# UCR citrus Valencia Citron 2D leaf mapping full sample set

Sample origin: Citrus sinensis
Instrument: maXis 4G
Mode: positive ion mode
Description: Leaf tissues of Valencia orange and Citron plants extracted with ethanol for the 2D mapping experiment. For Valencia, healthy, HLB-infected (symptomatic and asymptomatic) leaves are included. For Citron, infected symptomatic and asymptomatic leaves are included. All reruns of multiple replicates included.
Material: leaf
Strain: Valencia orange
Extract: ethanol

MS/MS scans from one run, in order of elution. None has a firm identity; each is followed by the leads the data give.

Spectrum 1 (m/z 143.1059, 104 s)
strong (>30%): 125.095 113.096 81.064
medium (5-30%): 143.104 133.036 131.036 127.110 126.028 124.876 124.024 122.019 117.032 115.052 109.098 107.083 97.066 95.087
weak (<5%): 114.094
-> C8H15O2+; most likely C8H14O2 as [M+H]+. No structure assigned. A better scan would help confirm this.
Peaks: m/z 125.095 C8H13O+ loss of H2O | m/z 113.096 C7H13O+ loss of CH2O

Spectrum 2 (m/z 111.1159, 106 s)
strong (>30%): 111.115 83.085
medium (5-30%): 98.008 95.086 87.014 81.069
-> Ion formula probably C8H15+.
Peaks: m/z 111.115 C8H15+ (precursor) | m/z 95.086 C7H11+ loss of CH4 | m/z 83.085 C6H11+ loss of C2H4 | m/z 81.069 C6H9+ loss of C2H6

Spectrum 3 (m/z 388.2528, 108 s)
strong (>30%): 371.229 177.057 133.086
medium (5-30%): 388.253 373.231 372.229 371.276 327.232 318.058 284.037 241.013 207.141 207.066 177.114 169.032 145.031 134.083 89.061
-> Ion formula C16H38NO9+; adduct and structure open. A better scan would help confirm this.
Peaks: m/z 388.253 C16H38NO9+ (precursor) | m/z 371.229 C16H35O9+ loss of NH3 | m/z 133.086 C6H13O3+ | m/z 89.061 C4H9O2+

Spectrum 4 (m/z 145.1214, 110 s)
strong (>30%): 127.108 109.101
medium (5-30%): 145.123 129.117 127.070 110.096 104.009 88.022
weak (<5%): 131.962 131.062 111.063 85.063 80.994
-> C8H17O2+; most likely C8H16O2 as [M+H]+. No structure assigned. A better scan would help confirm this.
Peaks: m/z 145.123 C8H17O2+ (precursor) | m/z 109.101 C8H13+ loss of 2 H2O

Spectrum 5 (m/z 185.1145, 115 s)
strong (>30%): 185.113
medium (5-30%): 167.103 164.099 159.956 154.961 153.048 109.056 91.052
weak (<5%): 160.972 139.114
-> Ion formula probably C8H18NaO3+. Another ion of the same compound would help confirm this.

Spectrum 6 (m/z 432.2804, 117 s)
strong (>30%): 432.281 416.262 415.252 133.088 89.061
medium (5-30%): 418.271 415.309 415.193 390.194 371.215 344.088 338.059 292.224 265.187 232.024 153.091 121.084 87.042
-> Ion formula probably C18H42NO10+. Another ion of the same compound would help confirm this.
Peaks: m/z 432.281 C18H42NO10+ (precursor) | m/z 415.252 C18H39O10+ loss of NH3 | m/z 153.091 C9H13O2+ | m/z 89.061 C4H9O2+

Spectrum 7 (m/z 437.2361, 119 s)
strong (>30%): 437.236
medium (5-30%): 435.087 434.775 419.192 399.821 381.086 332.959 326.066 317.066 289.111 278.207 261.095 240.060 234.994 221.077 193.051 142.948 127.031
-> Ion formula C18H38NaO10+; adduct and structure open. Another ion of the same compound would help confirm this.

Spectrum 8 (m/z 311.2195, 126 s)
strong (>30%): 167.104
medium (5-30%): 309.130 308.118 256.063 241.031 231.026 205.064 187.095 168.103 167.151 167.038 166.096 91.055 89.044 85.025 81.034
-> Ion formula probably C16H32NaO4+. A better scan would help confirm this.
Peaks: m/z 167.104 C8H16NaO2+ loss of C8H16O2 | m/z 91.055 C7H7+ | m/z 85.025 C2H6NaO2+ | m/z 81.034 C5H5O+

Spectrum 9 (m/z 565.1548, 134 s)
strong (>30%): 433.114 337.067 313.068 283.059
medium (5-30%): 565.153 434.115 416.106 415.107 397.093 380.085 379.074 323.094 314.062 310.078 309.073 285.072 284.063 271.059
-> Tentatively O=c1cc(-c2ccc(O)cc2)oc2c(C3OC(CO)C(O)C(O)C3OC3OC(CO)C(O)C3O)c(O)cc(O)c12 or a related isomer (C26H28O14, [M+H]+).
Peaks: m/z 565.153 C26H29O14+ (precursor) | m/z 433.114 C21H21O10+ loss of C5H8O4 | m/z 415.107 C14H23O14+ loss of C12H6 | m/z 397.093 C21H17O8+ loss of C5H12O6 | m/z 337.067 C19H13O6+ | m/z 323.094 C12H19O10+ | m/z 313.068 C17H13O6+ | m/z 309.073 C18H13O5+ | m/z 283.059 C16H11O5+ | m/z 271.059 C15H11O5+
Chance of each structure for C26H28O14 [M+H]+: Isovitexin 2''-O-arabinoside, O=c1cc(-c2ccc(O)cc2)oc2cc(O)c(C3OC(CO)C(O)C(O)C3OC3OCC(O)C(O)C3O)c(O)c12 10% | O=c1cc(-c2ccc(O)cc2)oc2c(C3OC(CO)C(O)C(O)C3OC3OCC(O)C(O)C3O)c(O)cc(O)c12 6% | O=c1cc(-c2ccc(O)cc2)oc2c(C3OC(CO)C(O)C(O)C3OC3OC(CO)C(O)C3O)c(O)cc(O)c12 4% | something else 80%

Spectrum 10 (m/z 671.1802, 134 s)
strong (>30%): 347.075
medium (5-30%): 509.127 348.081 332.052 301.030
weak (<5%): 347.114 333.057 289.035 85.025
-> C29H35O18+; most likely C29H34O18 as [M+H]+. No structure assigned.
Peaks: m/z 509.127 C23H25O13+ loss of C6H10O5 | m/z 347.075 C17H15O8+
Chance of each structure for C29H34O18 [M+H]+: COc1cc(-c2oc3cc(O)c(OC)c(O)c3c(=O)c2OC2OC(COC3OC(CO)C(O)C(O)C3O)C(O)C(O)C2O)ccc1O 8% | Limocitrin 3-O-sophoroside, COc1cc(-c2oc3c(OC)c(O)cc(O)c3c(=O)c2OC2OC(CO)C(O)C(O)C2OC2OC(CO)C(O)C(O)C2O)ccc1O 3% | COc1cc(-c2oc3c(OC)c(O)cc(O)c3c(=O)c2OC2OC(COC3OC(CO)C(O)C(O)C3O)C(O)C(O)C2O)ccc1O (in silico) 3% | something else 86%

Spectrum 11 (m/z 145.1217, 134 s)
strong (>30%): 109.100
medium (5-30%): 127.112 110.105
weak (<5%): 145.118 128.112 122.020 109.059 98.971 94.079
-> C8H17O2+; most likely C8H16O2 as [M+H]+. No structure assigned.
Peaks: m/z 127.112 C8H15O+ loss of H2O | m/z 109.100 C8H13+ loss of 2 H2O
Chance of each structure for C8H16O2 [M+H]+: Tetrahydro-2,5-dimethyl-2H-pyranmethanol, CC1CCC(C)(CO)OC1 13% | something else 87%

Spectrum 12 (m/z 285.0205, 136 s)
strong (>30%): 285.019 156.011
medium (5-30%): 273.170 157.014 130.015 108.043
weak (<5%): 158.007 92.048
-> [M+H]+ of C10H9ClN4O2S, probably Sulfachloropyridazine, Nc1ccc(S(=O)(=O)Nc2ccc(Cl)nn2)cc1.
Peaks: m/z 285.019 C10H10ClN4O2S+ (precursor) | m/z 156.011 C6H6NO2S+ (*S(=O)(=O)c1ccc(N)cc1) | m/z 130.015 C4H5ClN3+ (*Nc1ccc(Cl)nn1)
Chance of each structure for C10H9ClN4O2S [M+H]+: Sulfachloropyridazine, Nc1ccc(S(=O)(=O)Nc2ccc(Cl)nn2)cc1 90% | Sulfaclozine, Nc1ccc(S(=O)(=O)Nc2cncc(Cl)n2)cc1 4% | something else 6%

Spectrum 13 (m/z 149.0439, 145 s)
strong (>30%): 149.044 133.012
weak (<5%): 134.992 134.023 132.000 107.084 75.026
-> Ion formula probably C4H6N4NaO+. A better scan would help confirm this.

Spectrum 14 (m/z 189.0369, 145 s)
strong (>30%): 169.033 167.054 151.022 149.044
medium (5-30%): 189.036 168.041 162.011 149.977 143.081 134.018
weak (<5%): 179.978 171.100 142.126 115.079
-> Likely siloxane background ion.

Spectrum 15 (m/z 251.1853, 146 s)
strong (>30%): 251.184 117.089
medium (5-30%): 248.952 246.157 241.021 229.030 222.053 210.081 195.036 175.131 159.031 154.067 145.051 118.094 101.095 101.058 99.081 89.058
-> Ion formula C12H27O5+; adduct and structure open. A better scan would help confirm this. Some main peaks are unassigned, so the spectrum may be mixed.

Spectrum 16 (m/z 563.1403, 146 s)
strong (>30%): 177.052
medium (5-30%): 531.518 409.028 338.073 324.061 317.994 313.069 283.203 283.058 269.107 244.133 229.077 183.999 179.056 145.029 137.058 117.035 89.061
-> Ion formula probably C26H27O14+. A better scan would help confirm this. Some main peaks are unassigned, so the spectrum may be mixed.

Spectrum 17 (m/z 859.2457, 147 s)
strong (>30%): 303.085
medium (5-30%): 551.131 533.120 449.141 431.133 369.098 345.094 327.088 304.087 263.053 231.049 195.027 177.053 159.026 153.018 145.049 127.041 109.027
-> C37H47O23+; most likely C37H46O23 as [M+H]+. No structure assigned.
Peaks: m/z 551.131 C14H31O22+ | m/z 533.120 C14H29O21+ | m/z 431.133 C22H23O9+ | m/z 369.098 C20H17O7+ | m/z 345.094 C18H17O7+ | m/z 327.088 C18H15O6+ | m/z 303.085 C16H15O6+ | m/z 263.053 C13H11O6+ | m/z 231.049 C9H11O7+ | m/z 195.027 C9H7O5+ | m/z 177.053 C10H9O3+ | m/z 153.018 C7H5O4+ | m/z 145.049 C6H9O4+ | m/z 109.027 C6H5O2+

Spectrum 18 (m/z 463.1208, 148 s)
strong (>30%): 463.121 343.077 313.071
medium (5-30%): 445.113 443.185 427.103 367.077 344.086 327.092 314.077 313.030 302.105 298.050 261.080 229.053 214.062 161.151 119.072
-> Ion formula probably C22H23O11+.

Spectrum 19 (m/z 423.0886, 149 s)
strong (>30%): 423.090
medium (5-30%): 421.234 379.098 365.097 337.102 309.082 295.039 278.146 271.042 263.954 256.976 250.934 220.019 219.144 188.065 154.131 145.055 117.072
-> Ion formula probably C17H20NaO11+. A better scan would help confirm this.

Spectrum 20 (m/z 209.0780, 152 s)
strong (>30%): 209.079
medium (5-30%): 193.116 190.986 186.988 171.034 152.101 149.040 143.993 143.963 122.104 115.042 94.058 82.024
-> Ion formula probably C9H14NaO4+. Another ion of the same compound would help confirm this.

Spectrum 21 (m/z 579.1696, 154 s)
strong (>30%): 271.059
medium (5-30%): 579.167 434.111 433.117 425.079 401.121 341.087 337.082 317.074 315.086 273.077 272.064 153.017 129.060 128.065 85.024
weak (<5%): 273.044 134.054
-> C27H31O14+; most likely C27H30O14 as [M+H]+. No structure assigned.
Peaks: m/z 579.167 C27H31O14+ (precursor) | m/z 401.121 C21H21O8+ loss of C6H10O6 | m/z 341.087 C15H17O9+ | m/z 315.086 C17H15O6+ | m/z 273.077 C15H13O5+ | m/z 273.044 C7H13O11+ | m/z 271.059 C15H11O5+ | m/z 153.017 C7H5O4+

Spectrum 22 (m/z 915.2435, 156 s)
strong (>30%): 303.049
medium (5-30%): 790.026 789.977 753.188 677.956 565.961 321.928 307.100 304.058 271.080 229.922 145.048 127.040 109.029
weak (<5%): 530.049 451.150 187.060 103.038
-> Ion formula probably C39H47O25+.
Peaks: m/z 753.188 C33H37O20+ loss of C6H10O5 | m/z 307.100 C12H19O9+ | m/z 303.049 C15H11O7+ | m/z 271.080 C12H15O7+ | m/z 187.060 C8H11O5+ | m/z 145.048 C6H9O4+ | m/z 127.040 C6H7O3+ | m/z 109.029 C6H5O2+ | m/z 103.038 C4H7O3+

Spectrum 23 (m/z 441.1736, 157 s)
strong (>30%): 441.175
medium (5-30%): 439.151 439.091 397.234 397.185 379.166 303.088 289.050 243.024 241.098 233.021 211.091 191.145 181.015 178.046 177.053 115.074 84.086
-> Ion formula probably C19H30NaO10+. A better scan would help confirm this.

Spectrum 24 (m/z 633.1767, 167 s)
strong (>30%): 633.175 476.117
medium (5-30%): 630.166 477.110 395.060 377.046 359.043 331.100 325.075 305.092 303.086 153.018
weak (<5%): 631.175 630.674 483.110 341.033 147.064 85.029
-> Ion formula probably C28H34NaO15+.
Peaks: m/z 633.175 C28H34NaO15+ (precursor) | m/z 303.086 C16H15O6+ | m/z 153.018 C7H5O4+ | m/z 147.064 C6H11O4+ | m/z 85.029 C4H5O2+
Chance of each structure for C28H34O15 [M+Na]+: Hesperidin, COc1ccc(C2CC(=O)c3c(O)cc(OC4OC(COC5OC(C)C(O)C(O)C5O)C(O)C(O)C4O)cc3O2)cc1O 7% | Clematin, COc1cc(C2CC(=O)c3c(O)cc(OC4OC(COC5OC(C)C(O)C(O)C5O)C(O)C(O)C4O)cc3O2)ccc1O 5% | COc1cc(C2CC(=O)c3c(O)cc(OC4OC(CO)C(O)C(O)C4OC4OC(C)C(O)C(O)C4O)cc3O2)ccc1O 3% | something else 85%

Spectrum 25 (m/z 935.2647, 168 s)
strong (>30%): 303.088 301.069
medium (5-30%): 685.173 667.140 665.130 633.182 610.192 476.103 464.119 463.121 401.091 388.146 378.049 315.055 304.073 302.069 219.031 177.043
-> Ion formula probably C39H51O26+.
Peaks: m/z 667.140 C18H35O26+ | m/z 665.130 C29H29O18+ | m/z 463.121 C22H23O11+ | m/z 401.091 C13H21O14+ | m/z 315.055 C9H15O12+ | m/z 301.069 C16H13O6+
